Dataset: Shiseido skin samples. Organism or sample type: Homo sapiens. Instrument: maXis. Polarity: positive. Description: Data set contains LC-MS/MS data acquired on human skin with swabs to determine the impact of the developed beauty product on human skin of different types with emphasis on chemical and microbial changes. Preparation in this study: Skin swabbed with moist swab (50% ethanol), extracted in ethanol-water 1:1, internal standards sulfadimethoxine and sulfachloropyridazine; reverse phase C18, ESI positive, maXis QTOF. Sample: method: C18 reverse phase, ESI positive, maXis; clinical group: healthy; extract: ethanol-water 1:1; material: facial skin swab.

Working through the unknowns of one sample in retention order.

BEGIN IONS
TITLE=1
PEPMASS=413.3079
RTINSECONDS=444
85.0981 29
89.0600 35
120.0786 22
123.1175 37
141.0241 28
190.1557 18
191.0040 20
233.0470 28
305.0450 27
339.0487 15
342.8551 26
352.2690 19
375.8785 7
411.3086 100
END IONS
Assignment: Small ions: 123.1175 C9H15+, 89.0600 C4H9O2+. Often a marker: 89.0600 (polyethylene glycol unit); isomers are possible.

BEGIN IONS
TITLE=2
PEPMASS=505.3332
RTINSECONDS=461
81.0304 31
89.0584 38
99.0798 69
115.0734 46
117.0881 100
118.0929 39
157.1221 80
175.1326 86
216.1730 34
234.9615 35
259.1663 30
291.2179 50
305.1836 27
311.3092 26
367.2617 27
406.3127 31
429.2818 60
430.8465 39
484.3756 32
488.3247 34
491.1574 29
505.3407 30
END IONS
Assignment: Small ions: 89.0584 C4H9O2+. Often a marker: 89.0584 (polyethylene glycol unit); isomers are possible.

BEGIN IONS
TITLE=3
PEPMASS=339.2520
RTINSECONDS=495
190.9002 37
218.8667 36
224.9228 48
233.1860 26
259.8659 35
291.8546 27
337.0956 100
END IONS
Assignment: Ion formula probably C18H36NaO4+. This scan alone may not settle the call.
